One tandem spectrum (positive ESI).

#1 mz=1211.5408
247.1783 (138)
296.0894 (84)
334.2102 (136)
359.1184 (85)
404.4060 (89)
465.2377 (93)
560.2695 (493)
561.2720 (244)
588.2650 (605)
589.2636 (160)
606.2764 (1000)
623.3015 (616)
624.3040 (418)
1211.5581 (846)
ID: Best ion formula, uncertain: C46H79N14O24+. This ion alone may not settle the call. Some main peaks are unassigned, so the spectrum may be mixed. tR 67 s.

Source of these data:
Organism: Burkholderia
Acquired on: Orbitrap ID-X
Preparation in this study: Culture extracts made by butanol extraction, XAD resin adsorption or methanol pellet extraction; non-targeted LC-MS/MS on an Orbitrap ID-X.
Sample: method: Orbitrap ID-X LC-MS/MS; extract: XAD resin
Data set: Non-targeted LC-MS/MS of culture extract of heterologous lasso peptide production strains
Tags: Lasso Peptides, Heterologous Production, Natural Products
